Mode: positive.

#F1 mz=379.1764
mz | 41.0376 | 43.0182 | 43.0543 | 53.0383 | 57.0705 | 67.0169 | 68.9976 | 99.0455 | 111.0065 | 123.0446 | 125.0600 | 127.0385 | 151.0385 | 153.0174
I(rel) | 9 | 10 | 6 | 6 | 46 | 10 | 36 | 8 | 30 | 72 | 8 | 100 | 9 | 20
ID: Ion formula probably C20H27O7+. This ion alone may not settle the call. It comes off at 151 s.
Annotated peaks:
153.0174 = C7H5O4+
151.0385 = C8H7O3+
127.0385 = C6H7O3+
125.0600 = C7H9O2+
123.0446 = C7H7O2+
111.0065 = C5H3O3+
99.0455 = C5H7O2+
68.9976 = C3HO2+
67.0169 = C4H3O+
57.0705 = C4H9+
53.0383 = C4H5+
43.0543 = C3H7+
43.0182 = C2H3O+
41.0376 = C3H5+

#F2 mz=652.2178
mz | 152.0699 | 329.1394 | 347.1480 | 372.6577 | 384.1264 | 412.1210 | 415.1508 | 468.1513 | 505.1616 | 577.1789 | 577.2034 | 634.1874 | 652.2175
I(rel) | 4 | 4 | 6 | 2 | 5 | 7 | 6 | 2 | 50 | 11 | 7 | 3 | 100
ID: Ranked ion formulas (unconfirmed): C37H34NO10+ (89% of fragment height). It comes off at 152 s.

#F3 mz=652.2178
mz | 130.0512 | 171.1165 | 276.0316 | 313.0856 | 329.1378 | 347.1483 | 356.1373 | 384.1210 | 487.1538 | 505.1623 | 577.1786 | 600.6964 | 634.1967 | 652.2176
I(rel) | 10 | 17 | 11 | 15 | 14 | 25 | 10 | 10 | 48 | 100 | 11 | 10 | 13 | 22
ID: Ranked ion formulas (unconfirmed): C37H34NO10+ (88% of fragment height). It comes off at 153 s.

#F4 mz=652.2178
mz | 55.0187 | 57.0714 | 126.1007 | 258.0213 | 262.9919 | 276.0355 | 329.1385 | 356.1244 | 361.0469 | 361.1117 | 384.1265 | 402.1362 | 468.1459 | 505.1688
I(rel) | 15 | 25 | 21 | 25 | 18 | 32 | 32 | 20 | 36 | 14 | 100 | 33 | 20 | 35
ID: By mass alone: 57.0714 C4H9+, 55.0187 C3H3O+. Ranked ion formulas (unconfirmed): C37H34NO10+ (95% of fragment height). It comes off at 153 s.

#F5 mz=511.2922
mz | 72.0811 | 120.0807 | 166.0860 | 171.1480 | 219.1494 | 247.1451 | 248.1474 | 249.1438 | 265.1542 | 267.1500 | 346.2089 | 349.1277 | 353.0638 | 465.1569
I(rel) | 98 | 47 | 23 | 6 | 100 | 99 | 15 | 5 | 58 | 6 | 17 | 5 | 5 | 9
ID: Likely Bilaid A, CC(C)C(NC(=O)C(N)Cc1ccccc1)C(=O)NC(C(=O)NC(Cc1ccccc1)C(=O)O)C(C)C or a close isomer (C28H38N4O5, [M+H]+). It comes off at 153 s.
Ranked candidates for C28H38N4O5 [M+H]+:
Bilaid A, CC(C)C(NC(=O)C(N)Cc1ccccc1)C(=O)NC(C(=O)NC(Cc1ccccc1)C(=O)O)C(C)C (0.71)
something else (0.29)
Annotated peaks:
346.2089 = C19H28N3O3+
267.1500 = C17H19N2O+
265.1542 = C14H21N2O3+
249.1438 = C10H21N2O5+
219.1494 = C13H19N2O+
171.1480 = C9H19N2O+
166.0860 = C9H12NO2+
120.0807 = C8H10N+
72.0811 = C4H10N+

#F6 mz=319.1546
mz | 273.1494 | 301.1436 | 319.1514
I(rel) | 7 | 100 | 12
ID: Ion formula probably C18H23O5+. It comes off at 154 s.
Ranked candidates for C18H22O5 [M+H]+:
Zearalenone, CC1CCCC(=O)CCCC=Cc2cc(O)cc(O)c2C(=O)O1 (0.11)
Laurycolactone A, CC1=CC(=O)C2(C)C1CC(=O)C1(C)C3C(=O)OC(C3C)C(O)C21 (0.07)
something else (0.82)
Annotated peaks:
319.1514 = C18H23O5+ precursor
301.1436 = C18H21O4+
273.1494 = C17H21O3+

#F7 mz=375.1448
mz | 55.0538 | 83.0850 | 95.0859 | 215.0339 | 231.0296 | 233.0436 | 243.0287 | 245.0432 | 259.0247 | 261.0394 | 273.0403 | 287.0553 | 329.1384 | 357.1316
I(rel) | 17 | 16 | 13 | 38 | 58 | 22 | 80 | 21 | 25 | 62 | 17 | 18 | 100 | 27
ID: Likely formula C20H22O7 ([M+H]+, ion C20H23O7+). It comes off at 154 s.
Annotated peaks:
357.1316 = C20H21O6+
329.1384 = C19H21O5+
287.0553 = C15H11O6+
273.0403 = C14H9O6+
261.0394 = C13H9O6+
259.0247 = C13H7O6+
245.0432 = C13H9O5+
243.0287 = C13H7O5+
233.0436 = C12H9O5+
231.0296 = C12H7O5+
215.0339 = C12H7O4+
95.0859 = C7H11+
83.0850 = C6H11+
55.0538 = C4H7+

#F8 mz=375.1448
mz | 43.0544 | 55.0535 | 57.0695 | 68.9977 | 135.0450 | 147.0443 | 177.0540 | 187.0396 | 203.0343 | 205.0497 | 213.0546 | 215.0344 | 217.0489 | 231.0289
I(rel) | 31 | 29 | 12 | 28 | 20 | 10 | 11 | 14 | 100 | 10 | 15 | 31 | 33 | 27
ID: Likely metal adduct ion. It comes off at 154 s.

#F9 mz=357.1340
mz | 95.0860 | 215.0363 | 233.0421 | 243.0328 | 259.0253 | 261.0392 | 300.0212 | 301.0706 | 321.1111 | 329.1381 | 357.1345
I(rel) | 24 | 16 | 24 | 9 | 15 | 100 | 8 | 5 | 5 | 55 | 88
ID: Ion formula probably C20H21O6+. A better scan would help confirm this. It comes off at 154 s.
Ranked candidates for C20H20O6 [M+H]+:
Kimcuongin, COc1ccc2ccc(=O)oc2c1C(=O)C(OC(=O)C=C(C)C)=C(C)C (0.10)
something else (0.90)
Annotated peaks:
357.1345 = C20H21O6+ precursor
329.1381 = C19H21O5+
321.1111 = C20H17O4+
301.0706 = C16H13O6+
261.0392 = C13H9O6+
259.0253 = C13H7O6+
233.0421 = C12H9O5+
95.0860 = C7H11+

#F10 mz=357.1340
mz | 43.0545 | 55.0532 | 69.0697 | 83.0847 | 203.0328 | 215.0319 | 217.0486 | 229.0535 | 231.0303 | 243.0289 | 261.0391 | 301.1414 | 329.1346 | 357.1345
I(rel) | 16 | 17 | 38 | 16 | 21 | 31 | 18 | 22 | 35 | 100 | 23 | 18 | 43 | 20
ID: Ion formula probably C20H21O6+. A better scan would help confirm this. It comes off at 155 s.
Ranked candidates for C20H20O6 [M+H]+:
Kimcuongin, COc1ccc2ccc(=O)oc2c1C(=O)C(OC(=O)C=C(C)C)=C(C)C (0.10)
something else (0.90)
Annotated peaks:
357.1345 = C20H21O6+ precursor
329.1346 = C19H21O5+
301.1414 = C18H21O4+
261.0391 = C13H9O6+
243.0289 = C13H7O5+
231.0303 = C12H7O5+
217.0486 = C12H9O4+
215.0319 = C12H7O4+
203.0328 = C11H7O4+
83.0847 = C6H11+
69.0697 = C5H9+
55.0532 = C4H7+
43.0545 = C3H7+

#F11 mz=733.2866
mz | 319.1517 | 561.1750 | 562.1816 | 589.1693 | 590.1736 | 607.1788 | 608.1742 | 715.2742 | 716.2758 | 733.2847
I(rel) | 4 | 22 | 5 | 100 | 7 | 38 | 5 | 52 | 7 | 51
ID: Losses from the precursor: H2O to 715.2742. Ranked ion formulas (unconfirmed): C41H41N4O9+ (100% of fragment height). It comes off at 155 s.

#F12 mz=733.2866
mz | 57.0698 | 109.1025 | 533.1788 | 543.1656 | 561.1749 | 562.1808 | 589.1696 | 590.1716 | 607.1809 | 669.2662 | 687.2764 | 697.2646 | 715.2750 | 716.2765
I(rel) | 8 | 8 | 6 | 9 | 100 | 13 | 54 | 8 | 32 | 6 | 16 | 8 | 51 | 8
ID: Losses from the precursor: H2O to 715.2750, CH2O2 to 687.2764. By mass alone: 109.1025 C8H13+, 57.0698 C4H9+. Ranked ion formulas (unconfirmed): C40H45O13+ (100% of fragment height). It comes off at 155 s.

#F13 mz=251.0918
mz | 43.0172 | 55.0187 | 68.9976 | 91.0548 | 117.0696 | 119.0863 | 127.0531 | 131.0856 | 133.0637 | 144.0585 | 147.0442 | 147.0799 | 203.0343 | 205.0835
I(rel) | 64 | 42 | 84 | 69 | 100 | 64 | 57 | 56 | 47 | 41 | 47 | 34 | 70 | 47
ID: [M+H]+ of C13H14O5; best candidate, uncertain: Citrinin, CC1=C2C(=COC(C)C2C)C(O)=C(C(=O)O)C1=O. It comes off at 156 s.
Ranked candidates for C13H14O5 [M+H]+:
Citrinin, CC1=C2C(=COC(C)C2C)C(O)=C(C(=O)O)C1=O (0.55)
COc1c2c(cc(O)c1C(=O)O)OC(C)(C)C=C2 (in silico) (0.09)
1-(5,6,7-trihydroxy-2,2-dimethylchromen-8-yl)ethanone, CC(=O)c1c(O)c(O)c(O)c2c1OC(C)(C)C=C2 (0.04)
something else (0.32)
Annotated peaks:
205.0835 = C12H13O3+
203.0343 = C11H7O4+
147.0799 = C10H11O+
147.0442 = C9H7O2+
133.0637 = C9H9O+
131.0856 = C10H11+
127.0531 = C10H7+
119.0863 = C9H11+
117.0696 = C9H9+
91.0548 = C7H7+
68.9976 = C3HO2+
55.0187 = C3H3O+
43.0172 = C2H3O+

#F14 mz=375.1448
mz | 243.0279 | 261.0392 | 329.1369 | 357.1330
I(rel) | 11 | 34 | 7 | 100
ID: Ion formula probably C20H23O7+. It comes off at 156 s.
Annotated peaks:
357.1330 = C20H21O6+
329.1369 = C19H21O5+
261.0392 = C13H9O6+
243.0279 = C13H7O5+

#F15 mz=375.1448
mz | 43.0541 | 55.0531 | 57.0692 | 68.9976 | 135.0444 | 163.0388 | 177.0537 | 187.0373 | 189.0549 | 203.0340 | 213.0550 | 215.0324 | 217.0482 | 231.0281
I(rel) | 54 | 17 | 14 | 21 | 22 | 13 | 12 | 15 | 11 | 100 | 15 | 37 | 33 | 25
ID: Likely metal adduct ion. It comes off at 156 s.

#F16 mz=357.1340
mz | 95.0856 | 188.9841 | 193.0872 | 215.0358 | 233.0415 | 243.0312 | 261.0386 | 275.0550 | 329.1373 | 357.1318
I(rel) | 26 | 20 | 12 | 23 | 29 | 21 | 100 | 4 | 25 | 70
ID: Ion formula probably C20H21O6+. A better scan would help confirm this. It comes off at 157 s.
Ranked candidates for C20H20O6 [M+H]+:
Kimcuongin, COc1ccc2ccc(=O)oc2c1C(=O)C(OC(=O)C=C(C)C)=C(C)C (0.10)
something else (0.90)
Annotated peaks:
357.1318 = C20H21O6+ precursor
329.1373 = C19H21O5+
275.0550 = C14H11O6+
261.0386 = C13H9O6+
233.0415 = C12H9O5+
215.0358 = C12H7O4+
193.0872 = C11H13O3+
95.0856 = C7H11+

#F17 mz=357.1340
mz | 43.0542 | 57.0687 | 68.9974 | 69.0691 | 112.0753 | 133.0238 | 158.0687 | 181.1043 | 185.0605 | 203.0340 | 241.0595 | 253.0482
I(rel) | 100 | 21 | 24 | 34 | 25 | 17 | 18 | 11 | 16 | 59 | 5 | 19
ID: Ion formula probably C20H21O6+. A better scan would help confirm this. It comes off at 157 s.
Ranked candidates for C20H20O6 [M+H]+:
Kimcuongin, COc1ccc2ccc(=O)oc2c1C(=O)C(OC(=O)C=C(C)C)=C(C)C (0.10)
something else (0.90)
Annotated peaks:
253.0482 = C15H9O4+
203.0340 = C11H7O4+
185.0605 = C12H9O2+
69.0691 = C5H9+
68.9974 = C3HO2+
57.0687 = C4H9+
43.0542 = C3H7+

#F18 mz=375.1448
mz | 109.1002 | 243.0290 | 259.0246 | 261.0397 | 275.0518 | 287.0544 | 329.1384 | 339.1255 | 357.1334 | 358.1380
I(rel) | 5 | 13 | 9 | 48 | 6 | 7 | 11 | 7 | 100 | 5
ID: Ion formula probably C20H23O7+. It comes off at 158 s.
Annotated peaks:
357.1334 = C20H21O6+
339.1255 = C20H19O5+
329.1384 = C19H21O5+
287.0544 = C15H11O6+
275.0518 = C14H11O6+
261.0397 = C13H9O6+
259.0246 = C13H7O6+
243.0290 = C13H7O5+
109.1002 = C8H13+

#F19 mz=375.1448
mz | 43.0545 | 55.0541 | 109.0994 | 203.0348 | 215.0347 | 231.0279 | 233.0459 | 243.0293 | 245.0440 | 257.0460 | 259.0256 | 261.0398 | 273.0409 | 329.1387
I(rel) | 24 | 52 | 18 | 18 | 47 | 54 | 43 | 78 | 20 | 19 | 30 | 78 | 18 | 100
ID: Likely formula C20H22O7 ([M+H]+, ion C20H23O7+). It comes off at 158 s.
Annotated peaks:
329.1387 = C19H21O5+
273.0409 = C14H9O6+
261.0398 = C13H9O6+
259.0256 = C13H7O6+
257.0460 = C14H9O5+
245.0440 = C13H9O5+
243.0293 = C13H7O5+
233.0459 = C12H9O5+
231.0279 = C12H7O5+
215.0347 = C12H7O4+
203.0348 = C11H7O4+
109.0994 = C8H13+
55.0541 = C4H7+
43.0545 = C3H7+

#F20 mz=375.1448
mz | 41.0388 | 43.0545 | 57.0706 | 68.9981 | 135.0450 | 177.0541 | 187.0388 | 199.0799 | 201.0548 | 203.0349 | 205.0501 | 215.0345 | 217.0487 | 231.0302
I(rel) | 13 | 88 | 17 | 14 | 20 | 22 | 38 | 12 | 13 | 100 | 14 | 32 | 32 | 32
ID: Likely metal adduct ion. It comes off at 158 s.

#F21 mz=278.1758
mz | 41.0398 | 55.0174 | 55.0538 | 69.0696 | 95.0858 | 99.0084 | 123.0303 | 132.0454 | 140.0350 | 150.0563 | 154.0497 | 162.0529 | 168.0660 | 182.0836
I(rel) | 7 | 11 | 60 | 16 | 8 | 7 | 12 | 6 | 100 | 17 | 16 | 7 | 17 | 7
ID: Ion formula probably C16H24NO3+. It comes off at 158 s.
Ranked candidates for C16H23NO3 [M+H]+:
Cordypyridone B, C=CC1(C)CC(C)CC(C)C1c1c(O)ccn(O)c1=O (0.10)
CC1CC(C)C2c3c(ccn(O)c3=O)OC(C)C2(C)C1 (0.10)
Hypocrellutin A, CC1CC(C)C2c3c(ccn(O)c3=O)OC(C)(C1)C2C (0.04)
C=CCC1CC(C)CC(C)C1c1c(O)ccn(O)c1=O (0.03)
something else (0.73)
Annotated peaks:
168.0660 = C8H10NO3+
162.0529 = C9H8NO2+
154.0497 = C7H8NO3+
150.0563 = C8H8NO2+
140.0350 = C6H6NO3+
132.0454 = C8H6NO+
99.0084 = C4H3O3+
95.0858 = C7H11+
69.0696 = C5H9+
55.0538 = C4H7+
55.0174 = C3H3O+
41.0398 = C3H5+

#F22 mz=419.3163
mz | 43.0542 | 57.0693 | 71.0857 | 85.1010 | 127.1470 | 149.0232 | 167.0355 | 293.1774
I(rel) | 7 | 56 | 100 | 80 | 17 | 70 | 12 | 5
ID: Likely Diisononyl phthalate, CC(C)CCCCCCOC(=O)c1ccccc1C(=O)OCCCCCCC(C)C or a close isomer (C26H42O4, [M+H]+). A better scan would help confirm this. It comes off at 162 s.
Ranked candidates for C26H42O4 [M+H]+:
Diisononyl phthalate, CC(C)CCCCCCOC(=O)c1ccccc1C(=O)OCCCCCCC(C)C (0.71)
Bis(3,5,5-trimethylhexyl) phthalate, CC(CCOC(=O)c1ccccc1C(=O)OCCC(C)CC(C)(C)C)CC(C)(C)C (0.07)
something else (0.22)
Annotated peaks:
293.1774 = C17H25O4+
149.0232 = C8H5O3+
127.1470 = C9H19+
85.1010 = C6H13+
71.0857 = C5H11+
57.0693 = C4H9+
43.0542 = C3H7+

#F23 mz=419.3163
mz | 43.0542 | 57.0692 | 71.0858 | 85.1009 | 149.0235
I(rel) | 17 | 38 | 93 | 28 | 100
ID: Likely Diisononyl phthalate, CC(C)CCCCCCOC(=O)c1ccccc1C(=O)OCCCCCCC(C)C or a close isomer (C26H42O4, [M+H]+). A better scan would help confirm this. It comes off at 162 s.
Ranked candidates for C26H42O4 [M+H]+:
Diisononyl phthalate, CC(C)CCCCCCOC(=O)c1ccccc1C(=O)OCCCCCCC(C)C (0.71)
Bis(3,5,5-trimethylhexyl) phthalate, CC(CCOC(=O)c1ccccc1C(=O)OCCC(C)CC(C)(C)C)CC(C)(C)C (0.07)
something else (0.22)
Annotated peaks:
149.0235 = C8H5O3+
85.1009 = C6H13+
71.0858 = C5H11+
57.0692 = C4H9+
43.0542 = C3H7+

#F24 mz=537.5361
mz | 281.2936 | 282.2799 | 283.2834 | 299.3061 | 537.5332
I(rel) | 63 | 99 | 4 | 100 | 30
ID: Tentatively N-[2-(hexadecanoylamino)ethyl]hexadecanamide, CCCCCCCCCCCCCCCC(=O)NCCNC(=O)CCCCCCCCCCCCCCC or a related isomer (C34H68N2O2, [M+H]+). Likely class: Fatty Acyls. It comes off at 164 s.
Ranked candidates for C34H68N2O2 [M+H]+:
N-[2-(hexadecanoylamino)ethyl]hexadecanamide, CCCCCCCCCCCCCCCC(=O)NCCNC(=O)CCCCCCCCCCCCCCC (0.67)
something else (0.33)
Annotated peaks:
537.5332 = C34H69N2O2+ precursor
299.3061 = C18H39N2O+
282.2799 = C18H36NO+
281.2936 = C18H37N2+

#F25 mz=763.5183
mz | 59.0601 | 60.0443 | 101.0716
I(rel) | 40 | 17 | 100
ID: By mass alone: 101.0716 C4H9N2O+, 60.0443 C2H6NO+, 59.0601 C2H7N2+. It comes off at 169 s.

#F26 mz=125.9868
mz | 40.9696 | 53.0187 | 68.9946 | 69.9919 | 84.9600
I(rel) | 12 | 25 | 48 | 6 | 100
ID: Likely inorganic or metal-containing ion. A better scan would help confirm this. It comes off at 189 s.

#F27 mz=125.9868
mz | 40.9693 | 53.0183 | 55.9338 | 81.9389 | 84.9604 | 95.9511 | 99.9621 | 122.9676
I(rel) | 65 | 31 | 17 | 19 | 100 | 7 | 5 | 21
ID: Likely inorganic or metal-containing ion. It comes off at 192 s.

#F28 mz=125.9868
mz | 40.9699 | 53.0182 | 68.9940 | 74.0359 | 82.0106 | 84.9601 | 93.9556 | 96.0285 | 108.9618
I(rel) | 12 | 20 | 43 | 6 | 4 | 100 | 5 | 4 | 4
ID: Likely inorganic or metal-containing ion. A better scan would help confirm this. It comes off at 194 s.

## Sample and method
Organism or sample type: Penicillium phoeniceum
Acquired on: 6545 Q-TOF LC/MS
Study design: Wild type Penicillium species were grown on different media to find what triggers production of the pigment phoenicin. Runs cover several media for P. atrosanguineum, and CY30 versus CY90 media for four species.
Medium: CY30
Time: 11 days
Strain: DTO 259-B9
Genotype: wild type
Extract: diluted in acetonitrile
Study: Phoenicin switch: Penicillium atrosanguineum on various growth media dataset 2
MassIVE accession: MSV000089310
